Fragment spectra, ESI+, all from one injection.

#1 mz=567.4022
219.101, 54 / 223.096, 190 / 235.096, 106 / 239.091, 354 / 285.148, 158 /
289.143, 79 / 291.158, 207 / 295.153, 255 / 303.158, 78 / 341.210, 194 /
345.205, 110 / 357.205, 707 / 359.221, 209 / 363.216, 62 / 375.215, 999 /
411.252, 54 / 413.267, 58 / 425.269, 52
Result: Likely formula C36H54O5 ([M+H]+, ion C36H55O5+). tR 753 s.
Ranked candidates for C36H54O5 [M+H]+: CCC(C)C(=O)C12C(=O)C3(CC=C(C)CCC=C(C)C)CC(CC(C(C)(C)O)C(CC=C(C)C)(C3=O)C1=O)C2(C)C, p=0.06; CCC(C)C(=O)C1C(=O)C2(CC=C(C)C)OC(=O)C(CC=C(C)CCC=C(C)C)(CC(CC=C(C)C)C1(C)C)C2=O, p=0.04; something else, p=0.90
Peak assignments: 425.269: C27H37O4+; 413.267: C26H37O4+; 411.252: C26H35O4+; 375.215: C22H31O5+; 363.216: C21H31O5+; 359.221: C22H31O4+; 357.205: C22H29O4+; 345.205: C21H29O4+; 341.210: C22H29O3+; 303.158: C18H23O4+; 295.153: C16H23O5+; 291.158: C17H23O4+; 289.143: C17H21O4+; 285.148: C18H21O3+; 239.091: C12H15O5+; 235.096: C13H15O4+; 223.096: C12H15O4+; 219.101: C13H15O3+

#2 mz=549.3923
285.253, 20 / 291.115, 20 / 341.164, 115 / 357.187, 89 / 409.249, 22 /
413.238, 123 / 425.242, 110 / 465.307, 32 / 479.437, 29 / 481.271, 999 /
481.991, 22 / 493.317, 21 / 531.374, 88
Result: Ion formula probably C36H53O4+. This scan alone may not settle the call. Some main peaks are unassigned, so the spectrum may be mixed. tR 752 s.

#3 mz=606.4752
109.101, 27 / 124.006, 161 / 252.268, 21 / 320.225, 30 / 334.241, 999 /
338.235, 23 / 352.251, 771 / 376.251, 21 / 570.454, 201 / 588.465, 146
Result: Likely formula C33H67NO6S ([M+H]+, ion C33H68NO6S+). Class: Fatty Acyls. tR 749 s.
Ranked candidates for C33H67NO6S [M+H]+: CC(C)CCCCCCCCCCCC(O)C(=O)NC(CS(=O)(=O)O)C(O)CCCCCCCCCCCC(C)C (in silico), p=0.07; CCCCCCCCCCCCCCC(O)C(=O)NC(CS(=O)(=O)O)C(O)CCCCCCCCCCCCCC, p=0.04; something else, p=0.89
Peak assignments: 588.465: C33H66NO5S+; 570.454: C33H64NO4S+; 352.251: C17H38NO4S+; 334.241: C17H36NO3S+; 124.006: C2H6NO3S+

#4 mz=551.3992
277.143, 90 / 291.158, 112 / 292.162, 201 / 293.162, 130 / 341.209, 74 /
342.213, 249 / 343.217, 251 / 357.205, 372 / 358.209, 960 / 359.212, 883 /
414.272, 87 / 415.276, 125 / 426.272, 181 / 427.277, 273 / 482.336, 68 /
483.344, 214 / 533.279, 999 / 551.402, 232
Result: Ion formula probably C36H53O4+. What was isolated is the M+2 isotope of that ion. tR 749 s.

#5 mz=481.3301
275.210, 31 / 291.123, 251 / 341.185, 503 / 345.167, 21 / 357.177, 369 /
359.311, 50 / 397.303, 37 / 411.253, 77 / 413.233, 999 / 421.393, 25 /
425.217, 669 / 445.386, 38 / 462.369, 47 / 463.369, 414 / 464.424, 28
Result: Ion formula probably C31H45O4+. This scan alone may not settle the call. Some main peaks are unassigned, so the spectrum may be mixed. tR 745 s.

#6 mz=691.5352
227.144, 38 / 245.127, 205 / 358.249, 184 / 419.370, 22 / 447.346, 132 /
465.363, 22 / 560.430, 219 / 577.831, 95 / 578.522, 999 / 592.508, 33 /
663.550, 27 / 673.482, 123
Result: Likely inorganic or metal-containing ion. This scan alone may not settle the call. tR 751 s.

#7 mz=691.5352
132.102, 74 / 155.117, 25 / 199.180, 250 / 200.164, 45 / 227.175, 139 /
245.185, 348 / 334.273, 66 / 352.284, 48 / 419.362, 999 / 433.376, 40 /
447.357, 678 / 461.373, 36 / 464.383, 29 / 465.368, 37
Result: Ion formula probably C39H71N4O6+. tR 751 s.
Peak assignments: 447.357: C27H47N2O3+; 433.376: C27H49N2O2+; 419.362: C26H47N2O2+; 352.284: C21H38NO3+; 334.273: C21H36NO2+; 245.185: C12H25N2O3+; 227.175: C12H23N2O2+; 200.164: C11H22NO2+; 199.180: C11H23N2O+; 132.102: C6H14NO2+

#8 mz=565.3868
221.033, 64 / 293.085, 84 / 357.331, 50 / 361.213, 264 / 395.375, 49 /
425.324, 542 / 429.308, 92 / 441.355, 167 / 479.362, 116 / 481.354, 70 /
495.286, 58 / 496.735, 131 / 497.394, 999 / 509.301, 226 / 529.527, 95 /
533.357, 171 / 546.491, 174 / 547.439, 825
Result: Ion formula probably C36H53O5+. This scan alone may not settle the call. tR 751 s.

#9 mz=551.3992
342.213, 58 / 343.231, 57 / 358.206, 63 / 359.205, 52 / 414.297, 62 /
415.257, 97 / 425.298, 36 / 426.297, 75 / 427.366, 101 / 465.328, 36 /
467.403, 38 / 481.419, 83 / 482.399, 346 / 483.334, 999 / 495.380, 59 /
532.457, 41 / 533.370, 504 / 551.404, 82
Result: Ion formula probably C36H53O4+. What was isolated is the M+2 isotope of that ion. tR 749 s.

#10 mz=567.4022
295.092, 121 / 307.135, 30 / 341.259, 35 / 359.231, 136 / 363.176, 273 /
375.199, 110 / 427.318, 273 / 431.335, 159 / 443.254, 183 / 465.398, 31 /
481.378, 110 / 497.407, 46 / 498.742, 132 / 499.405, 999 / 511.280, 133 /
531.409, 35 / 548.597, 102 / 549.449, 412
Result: Ion formula probably C36H55O5+. This scan alone may not settle the call. Some main peaks are unassigned, so the spectrum may be mixed. tR 753 s.

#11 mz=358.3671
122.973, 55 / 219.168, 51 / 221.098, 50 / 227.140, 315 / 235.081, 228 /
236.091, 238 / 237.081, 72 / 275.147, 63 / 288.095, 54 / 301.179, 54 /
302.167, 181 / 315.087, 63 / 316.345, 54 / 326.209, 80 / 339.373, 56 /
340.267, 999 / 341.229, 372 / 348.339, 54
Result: Ion formula probably C22H48NO2+. tR 757 s.

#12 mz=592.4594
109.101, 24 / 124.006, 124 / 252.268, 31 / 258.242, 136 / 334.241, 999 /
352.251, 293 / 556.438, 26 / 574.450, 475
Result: [M+H]+ of C32H65NO6S; a weak lead is CC(C)CCCCCCCCCCCC(O)C(CS(=O)(=O)O)NC(=O)C(O)CCCCCCCCCCC(C)C or something close to it. Class: Fatty Acyls. tR 755 s.
Ranked candidates for C32H65NO6S [M+H]+: CC(C)CCCCCCCCCCCC(O)C(CS(=O)(=O)O)NC(=O)C(O)CCCCCCCCCCC(C)C, p=0.40; CCCCCCCCCCCCCCC(O)C(CS(=O)(=O)O)NC(=O)C(O)CCCCCCCCCCCCC, p=0.10; something else, p=0.50
Peak assignments: 574.450: C32H64NO5S+; 352.251: C17H38NO4S+; 334.241: C17H36NO3S+; 258.242: C15H32NO2+; 124.006: C2H6NO3S+

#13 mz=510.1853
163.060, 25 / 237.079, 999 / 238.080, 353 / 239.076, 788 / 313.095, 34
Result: Ranked ion formulas (unconfirmed): C26H28N3O8+ (89% of fragment height). tR 759 s.

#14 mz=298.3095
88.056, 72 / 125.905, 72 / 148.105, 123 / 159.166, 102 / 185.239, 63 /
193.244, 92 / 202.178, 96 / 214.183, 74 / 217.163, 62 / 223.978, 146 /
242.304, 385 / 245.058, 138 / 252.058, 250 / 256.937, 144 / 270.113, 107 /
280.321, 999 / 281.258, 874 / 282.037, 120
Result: Ion formula probably C19H40NO+. tR 745 s.

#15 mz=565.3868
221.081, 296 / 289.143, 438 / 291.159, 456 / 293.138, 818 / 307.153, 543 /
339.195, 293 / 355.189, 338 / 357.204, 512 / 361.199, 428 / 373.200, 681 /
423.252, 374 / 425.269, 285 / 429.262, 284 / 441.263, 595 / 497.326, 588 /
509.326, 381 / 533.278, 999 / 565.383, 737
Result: Mass differences fit C4H8 to 509.326, C5H8 to 497.326. tR 751 s.

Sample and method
Source given for the study: soil microbial community
Acquired on: LTQ Orbitrap Velos Pro
Preparation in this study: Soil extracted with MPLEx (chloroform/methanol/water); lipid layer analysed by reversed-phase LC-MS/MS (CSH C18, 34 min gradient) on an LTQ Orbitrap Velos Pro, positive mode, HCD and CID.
Time: 90 min after wet-up
Treatment: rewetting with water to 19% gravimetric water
Material: arid grassland soil
Method: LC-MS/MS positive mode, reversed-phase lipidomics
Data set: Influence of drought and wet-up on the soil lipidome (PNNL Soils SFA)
Keywords: soil lipidomics, drought, wet-up
